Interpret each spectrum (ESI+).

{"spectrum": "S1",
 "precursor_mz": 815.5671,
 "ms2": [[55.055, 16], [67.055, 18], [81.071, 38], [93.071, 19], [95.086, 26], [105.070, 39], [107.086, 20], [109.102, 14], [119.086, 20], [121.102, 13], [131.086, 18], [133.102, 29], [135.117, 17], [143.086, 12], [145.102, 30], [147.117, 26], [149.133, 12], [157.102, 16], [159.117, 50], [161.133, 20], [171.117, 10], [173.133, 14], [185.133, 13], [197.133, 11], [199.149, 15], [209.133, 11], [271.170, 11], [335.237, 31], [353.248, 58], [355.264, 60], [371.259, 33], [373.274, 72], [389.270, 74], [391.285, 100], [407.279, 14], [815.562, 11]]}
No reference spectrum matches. No formula scored well. Low-mass fragments fit 173.133 C13H17+, 171.117 C13H15+, 161.133 C12H17+, 159.117 C12H15+, 157.102 C12H13+, 149.133 C11H17+, 147.117 C11H15+, 145.102 C11H13+, 143.086 C11H11+, 135.117 C10H15+, 133.102 C10H13+, 131.086 C10H11+, 121.102 C9H13+, 119.086 C9H11+, 109.102 C8H13+, 107.086 C8H11+, 105.070 C8H9+, 95.086 C7H11+, 93.071 C7H9+, 81.071 C6H9+, 67.055 C5H7+. tR 6.7 min.

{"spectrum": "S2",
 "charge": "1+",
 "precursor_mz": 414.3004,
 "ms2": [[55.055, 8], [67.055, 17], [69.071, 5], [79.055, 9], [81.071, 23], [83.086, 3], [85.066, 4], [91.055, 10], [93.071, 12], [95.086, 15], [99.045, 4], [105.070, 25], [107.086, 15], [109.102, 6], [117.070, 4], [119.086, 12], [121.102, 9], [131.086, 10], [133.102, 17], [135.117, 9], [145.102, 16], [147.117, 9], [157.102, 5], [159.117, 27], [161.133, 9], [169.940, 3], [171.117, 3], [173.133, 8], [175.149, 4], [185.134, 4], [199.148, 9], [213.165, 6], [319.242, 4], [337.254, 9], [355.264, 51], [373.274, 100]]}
Composition C26H40NO3+; not identified further. Likely class: Steroids and steroid derivatives. Confidence 0.97. tR 6.8 min.
Assigned peaks: m/z 337.254 C24H33O+ (C2H7NO2 lost); m/z 213.165 C16H21+; m/z 199.148 C15H19+; m/z 185.134 C14H17+; m/z 175.149 C13H19+; m/z 173.133 C13H17+; m/z 161.133 C12H17+; m/z 159.117 C12H15+; m/z 157.102 C12H13+; m/z 147.117 C11H15+; m/z 145.102 C11H13+; m/z 135.117 C10H15+; m/z 133.102 C10H13+; m/z 131.086 C10H11+; m/z 121.102 C9H13+; m/z 119.086 C9H11+; m/z 109.102 C8H13+; m/z 107.086 C8H11+; m/z 105.070 C8H9+; m/z 95.086 C7H11+; m/z 93.071 C7H9+; m/z 91.055 C7H7+; m/z 85.066 C5H9O+; m/z 81.071 C6H9+; m/z 79.055 C6H7+; m/z 69.071 C5H9+; m/z 67.055 C5H7+; m/z 55.055 C4H7+

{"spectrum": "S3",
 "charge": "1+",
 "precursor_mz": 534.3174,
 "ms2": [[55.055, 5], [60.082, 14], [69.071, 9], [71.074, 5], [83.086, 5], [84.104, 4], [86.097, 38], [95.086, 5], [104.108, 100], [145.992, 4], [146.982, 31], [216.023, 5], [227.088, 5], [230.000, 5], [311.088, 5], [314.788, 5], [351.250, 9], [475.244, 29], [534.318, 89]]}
A weak lead: LPC 16:0;O, C24H50NO8P, [M+Na]+. Confidence 0.93. tR 6.8 min.
Assigned peaks: m/z 534.318 C24H50NNaO8P+ (precursor); m/z 475.244 C21H41NaO8P+ (C3H9N lost); m/z 311.088 C9H21NaO8P+; m/z 146.982 C2H5NaO4P+; m/z 104.108 C5H14NO+; m/z 95.086 C7H11+; m/z 86.097 C5H12N+; m/z 83.086 C6H11+; m/z 69.071 C5H9+; m/z 60.082 C3H10N+; m/z 55.055 C4H7+

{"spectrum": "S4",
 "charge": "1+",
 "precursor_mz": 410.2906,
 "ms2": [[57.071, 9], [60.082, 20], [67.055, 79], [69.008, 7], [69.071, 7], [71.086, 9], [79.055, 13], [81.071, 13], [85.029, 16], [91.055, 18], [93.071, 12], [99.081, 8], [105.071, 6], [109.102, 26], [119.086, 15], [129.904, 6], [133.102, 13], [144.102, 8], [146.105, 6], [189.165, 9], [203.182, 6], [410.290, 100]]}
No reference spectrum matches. Candidate ion formulas, none certain: C23H40NO5+ (90% of fragment height). If C23H40NO5+: fragment formulas: 189.165 C14H21+, 144.102 C7H14NO2+, 133.102 C10H13+, 119.086 C9H11+, 109.102 C8H13+, 105.071 C8H9+, 99.081 C6H11O+, 93.071 C7H9+, 91.055 C7H7+, 85.029 C4H5O2+, 81.071 C6H9+, 79.055 C6H7+, 71.086 C5H11+, 69.071 C5H9+, 67.055 C5H7+, 60.082 C3H10N+, 57.071 C4H9+. tR 7.1 min.

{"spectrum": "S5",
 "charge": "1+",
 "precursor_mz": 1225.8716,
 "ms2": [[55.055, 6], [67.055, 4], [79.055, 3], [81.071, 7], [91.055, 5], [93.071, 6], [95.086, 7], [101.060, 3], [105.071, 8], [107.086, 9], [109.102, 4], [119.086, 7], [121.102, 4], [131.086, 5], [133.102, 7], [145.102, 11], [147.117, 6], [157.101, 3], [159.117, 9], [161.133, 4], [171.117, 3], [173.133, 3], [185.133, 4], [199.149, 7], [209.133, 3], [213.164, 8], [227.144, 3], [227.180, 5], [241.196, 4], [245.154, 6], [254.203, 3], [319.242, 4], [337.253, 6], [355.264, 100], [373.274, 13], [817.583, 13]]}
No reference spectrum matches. No formula scored well. Low-mass fragments fit 159.117 C12H15+, 147.117 C11H15+, 145.102 C11H13+, 133.102 C10H13+, 131.086 C10H11+, 119.086 C9H11+, 107.086 C8H11+, 105.071 C8H9+, 95.086 C7H11+, 93.071 C7H9+, 91.055 C7H7+, 81.071 C6H9+. tR 7.2 min.

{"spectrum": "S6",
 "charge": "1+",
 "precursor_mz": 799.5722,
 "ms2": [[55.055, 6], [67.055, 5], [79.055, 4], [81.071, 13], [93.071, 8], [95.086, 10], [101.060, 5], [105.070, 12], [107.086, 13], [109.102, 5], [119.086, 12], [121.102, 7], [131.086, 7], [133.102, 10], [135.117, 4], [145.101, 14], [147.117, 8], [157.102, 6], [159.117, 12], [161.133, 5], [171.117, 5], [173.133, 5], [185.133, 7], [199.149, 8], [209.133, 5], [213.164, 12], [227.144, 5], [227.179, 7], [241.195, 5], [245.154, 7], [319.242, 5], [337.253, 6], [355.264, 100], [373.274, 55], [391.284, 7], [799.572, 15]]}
Best ion formula, uncertain: C48H79O9+. Another ion of the same compound would help confirm this. tR 7.2 min.

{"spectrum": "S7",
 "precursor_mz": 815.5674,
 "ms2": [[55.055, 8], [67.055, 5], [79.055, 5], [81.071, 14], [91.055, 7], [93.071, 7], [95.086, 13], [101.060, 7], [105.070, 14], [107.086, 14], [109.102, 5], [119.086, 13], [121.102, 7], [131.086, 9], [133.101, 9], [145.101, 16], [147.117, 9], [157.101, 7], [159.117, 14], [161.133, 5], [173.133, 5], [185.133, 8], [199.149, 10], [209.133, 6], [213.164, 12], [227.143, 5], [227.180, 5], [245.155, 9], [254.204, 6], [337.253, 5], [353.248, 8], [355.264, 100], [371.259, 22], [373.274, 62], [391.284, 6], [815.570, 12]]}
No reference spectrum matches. No formula scored well. Low-mass fragments fit 173.133 C13H17+, 159.117 C12H15+, 147.117 C11H15+, 145.101 C11H13+, 133.101 C10H13+, 131.086 C10H11+, 121.102 C9H13+, 119.086 C9H11+, 107.086 C8H11+, 105.070 C8H9+, 101.060 C5H9O2+, 95.086 C7H11+, 93.071 C7H9+, 91.055 C7H7+, 81.071 C6H9+, 79.055 C6H7+, 67.055 C5H7+, 55.055 C4H7+. tR 7.3 min.

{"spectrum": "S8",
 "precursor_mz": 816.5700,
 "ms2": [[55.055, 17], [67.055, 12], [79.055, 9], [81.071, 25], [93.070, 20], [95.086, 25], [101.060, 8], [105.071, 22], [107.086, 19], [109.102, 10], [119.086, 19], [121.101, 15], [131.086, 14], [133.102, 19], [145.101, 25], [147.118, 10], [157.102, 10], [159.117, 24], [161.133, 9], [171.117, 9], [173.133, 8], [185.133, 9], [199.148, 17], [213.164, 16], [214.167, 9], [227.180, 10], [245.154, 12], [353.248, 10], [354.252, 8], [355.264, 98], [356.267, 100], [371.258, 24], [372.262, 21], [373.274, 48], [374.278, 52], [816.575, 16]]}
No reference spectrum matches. No formula scored well. Low-mass fragments fit 171.117 C13H15+, 159.117 C12H15+, 157.102 C12H13+, 147.118 C11H15+, 145.101 C11H13+, 133.102 C10H13+, 131.086 C10H11+, 121.101 C9H13+, 119.086 C9H11+, 109.102 C8H13+, 107.086 C8H11+, 105.071 C8H9+, 101.060 C5H9O2+, 95.086 C7H11+, 93.070 C7H9+, 81.071 C6H9+, 79.055 C6H7+, 67.055 C5H7+. tR 7.3 min.

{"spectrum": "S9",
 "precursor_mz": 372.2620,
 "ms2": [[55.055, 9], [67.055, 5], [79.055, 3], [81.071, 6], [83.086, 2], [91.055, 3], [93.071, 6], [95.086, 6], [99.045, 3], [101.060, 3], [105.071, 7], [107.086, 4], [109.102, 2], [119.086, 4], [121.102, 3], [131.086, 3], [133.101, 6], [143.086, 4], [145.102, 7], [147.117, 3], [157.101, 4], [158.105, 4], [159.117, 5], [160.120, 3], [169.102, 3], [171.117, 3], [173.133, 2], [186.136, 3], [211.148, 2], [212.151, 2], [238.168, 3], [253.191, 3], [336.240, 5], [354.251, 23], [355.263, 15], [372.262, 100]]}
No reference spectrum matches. No formula scored well. Low-mass fragments fit 169.102 C13H13+, 159.117 C12H15+, 147.117 C11H15+, 145.102 C11H13+, 143.086 C11H11+, 133.101 C10H13+, 131.086 C10H11+, 121.102 C9H13+, 119.086 C9H11+, 109.102 C8H13+, 107.086 C8H11+, 105.071 C8H9+, 101.060 C5H9O2+, 99.045 C5H7O2+, 95.086 C7H11+, 93.071 C7H9+, 91.055 C7H7+, 83.086 C6H11+, 81.071 C6H9+, 79.055 C6H7+, 67.055 C5H7+, 55.055 C4H7+. tR 7.3 min.

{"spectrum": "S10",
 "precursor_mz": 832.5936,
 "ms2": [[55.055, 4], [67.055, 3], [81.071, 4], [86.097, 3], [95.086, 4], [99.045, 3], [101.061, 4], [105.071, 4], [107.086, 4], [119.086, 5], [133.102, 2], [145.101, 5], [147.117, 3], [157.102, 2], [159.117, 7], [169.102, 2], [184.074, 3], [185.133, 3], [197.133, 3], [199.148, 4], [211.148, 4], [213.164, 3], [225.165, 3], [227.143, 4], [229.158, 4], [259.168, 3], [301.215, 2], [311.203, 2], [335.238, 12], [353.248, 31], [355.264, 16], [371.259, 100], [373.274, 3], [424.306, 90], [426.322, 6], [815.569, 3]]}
Best ion formula, uncertain: C48H82NO10+. Confidence 0.69. tR 7.3 min.
Assigned peaks: m/z 426.322 C24H44NO5+; m/z 371.259 C24H35O3+; m/z 355.264 C24H35O2+; m/z 353.248 C24H33O2+; m/z 335.238 C24H31O+; m/z 159.117 C12H15+; m/z 145.101 C11H13+; m/z 119.086 C9H11+; m/z 101.061 C5H9O2+; m/z 95.086 C7H11+

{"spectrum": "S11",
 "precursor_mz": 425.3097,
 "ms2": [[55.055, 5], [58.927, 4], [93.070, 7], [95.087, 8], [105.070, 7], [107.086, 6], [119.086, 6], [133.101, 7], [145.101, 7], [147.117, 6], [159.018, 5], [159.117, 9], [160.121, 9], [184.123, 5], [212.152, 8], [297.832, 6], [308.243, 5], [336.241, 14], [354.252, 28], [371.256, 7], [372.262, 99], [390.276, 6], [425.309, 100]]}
Composition C24H42NO5+; not identified further. What was isolated is the M+1 isotope of that ion. tR 7.3 min.

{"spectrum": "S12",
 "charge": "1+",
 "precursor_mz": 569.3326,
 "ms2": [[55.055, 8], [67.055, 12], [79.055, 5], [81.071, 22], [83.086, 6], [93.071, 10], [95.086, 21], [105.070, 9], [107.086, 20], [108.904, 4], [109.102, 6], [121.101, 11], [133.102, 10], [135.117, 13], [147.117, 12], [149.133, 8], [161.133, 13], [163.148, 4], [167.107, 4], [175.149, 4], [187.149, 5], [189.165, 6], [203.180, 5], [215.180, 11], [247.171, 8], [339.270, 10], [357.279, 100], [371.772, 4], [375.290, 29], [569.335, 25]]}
Composition C30H49O10+; not identified further. Likely class: Steroids and steroid derivatives. Confidence 1.00. tR 7.3 min.
Assigned peaks: m/z 569.335 C30H49O10+ (precursor); m/z 375.290 C24H39O3+; m/z 339.270 C24H35O+; m/z 247.171 C16H23O2+; m/z 215.180 C16H23+; m/z 203.180 C15H23+; m/z 189.165 C14H21+; m/z 187.149 C14H19+; m/z 175.149 C13H19+; m/z 167.107 C10H15O2+; m/z 163.148 C12H19+; m/z 161.133 C12H17+; m/z 149.133 C11H17+; m/z 147.117 C11H15+; m/z 135.117 C10H15+; m/z 133.102 C10H13+; m/z 121.101 C9H13+; m/z 109.102 C8H13+; m/z 107.086 C8H11+; m/z 105.070 C8H9+; m/z 95.086 C7H11+; m/z 93.071 C7H9+; m/z 83.086 C6H11+; m/z 81.071 C6H9+; m/z 79.055 C6H7+; m/z 67.055 C5H7+; m/z 55.055 C4H7+

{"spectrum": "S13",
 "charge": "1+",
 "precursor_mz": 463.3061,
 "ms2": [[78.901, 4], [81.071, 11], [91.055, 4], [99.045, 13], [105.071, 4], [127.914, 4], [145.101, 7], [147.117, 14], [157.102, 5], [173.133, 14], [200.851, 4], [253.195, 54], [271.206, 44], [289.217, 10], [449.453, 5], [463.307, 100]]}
Likely formula C27H42O6 ([M+H]+, ion C27H43O6+). tR 7.8 min.

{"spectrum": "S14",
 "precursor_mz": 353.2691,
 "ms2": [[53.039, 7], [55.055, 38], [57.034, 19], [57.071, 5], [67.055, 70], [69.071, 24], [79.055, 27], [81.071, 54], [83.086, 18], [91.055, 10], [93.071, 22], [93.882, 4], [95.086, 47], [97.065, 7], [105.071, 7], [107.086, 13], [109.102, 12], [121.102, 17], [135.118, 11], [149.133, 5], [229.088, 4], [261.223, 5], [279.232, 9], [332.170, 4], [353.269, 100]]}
Likely the lipid MG 18:3 (C21H36O4, [M+H]+). Confidence 0.76. tR 7.9 min.
Assigned peaks: m/z 353.269 C21H37O4+ (precursor); m/z 261.223 C18H29O+ (C3H8O3 lost); m/z 149.133 C11H17+; m/z 135.118 C10H15+; m/z 121.102 C9H13+; m/z 109.102 C8H13+; m/z 107.086 C8H11+; m/z 105.071 C8H9+; m/z 97.065 C6H9O+; m/z 95.086 C7H11+; m/z 93.071 C7H9+; m/z 91.055 C7H7+; m/z 83.086 C6H11+; m/z 81.071 C6H9+; m/z 79.055 C6H7+; m/z 69.071 C5H9+; m/z 67.055 C5H7+; m/z 57.071 C4H9+; m/z 57.034 C3H5O+; m/z 55.055 C4H7+; m/z 53.039 C4H5+

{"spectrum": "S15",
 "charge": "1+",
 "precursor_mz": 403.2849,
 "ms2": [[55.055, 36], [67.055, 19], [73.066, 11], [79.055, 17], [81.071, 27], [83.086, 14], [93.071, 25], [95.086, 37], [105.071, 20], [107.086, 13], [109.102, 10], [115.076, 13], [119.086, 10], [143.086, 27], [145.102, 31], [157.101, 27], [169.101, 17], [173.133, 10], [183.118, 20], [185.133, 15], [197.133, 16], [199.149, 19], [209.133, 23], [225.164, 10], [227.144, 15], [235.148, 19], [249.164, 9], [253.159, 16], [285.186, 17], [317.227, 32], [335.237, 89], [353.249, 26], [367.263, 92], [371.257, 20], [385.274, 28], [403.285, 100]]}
Composition C25H39O4+; not identified further. Likely class: Steroids and steroid derivatives. Confidence 0.99. tR 8.2 min.
Assigned peaks: m/z 403.285 C25H39O4+ (precursor); m/z 353.249 C24H33O2+ (CH6O2 lost); m/z 317.227 C24H29+ (CH10O4 lost); m/z 285.186 C19H25O2+; m/z 227.144 C16H19O+; m/z 209.133 C16H17+; m/z 199.149 C15H19+; m/z 197.133 C15H17+; m/z 185.133 C14H17+; m/z 183.118 C14H15+; m/z 173.133 C13H17+; m/z 169.101 C13H13+; m/z 145.102 C11H13+; m/z 143.086 C11H11+; m/z 119.086 C9H11+; m/z 115.076 C6H11O2+; m/z 109.102 C8H13+; m/z 107.086 C8H11+; m/z 105.071 C8H9+; m/z 95.086 C7H11+; m/z 93.071 C7H9+; m/z 83.086 C6H11+; m/z 81.071 C6H9+; m/z 79.055 C6H7+; m/z 73.066 C4H9O+; m/z 67.055 C5H7+; m/z 55.055 C4H7+
Ranked candidates: COC(=O)CCC(C)C1CCC2C3C(=O)CC4CC(O)CCC4(C)C3CC(O)C12C as [M+H-H2O]+ (0.38); COC(=O)CCC(C)C1CC(O)C2C3C(O)CC4CC(O)CCC4(C)C3CC(O)C12C as [M+H-2H2O]+ (0.10); something else (0.52)

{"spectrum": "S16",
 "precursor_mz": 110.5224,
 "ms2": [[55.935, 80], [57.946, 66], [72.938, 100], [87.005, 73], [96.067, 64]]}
Reads as inorganic or metal-containing ion. Confidence 0.65. tR 8.5 min.

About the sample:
Species: Mus musculus domesticus
MS platform: Q Exactive
This injection: material: serum
Dataset: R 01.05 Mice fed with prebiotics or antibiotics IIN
Keywords: Mice serum, antibiotics, prebiotics
Repository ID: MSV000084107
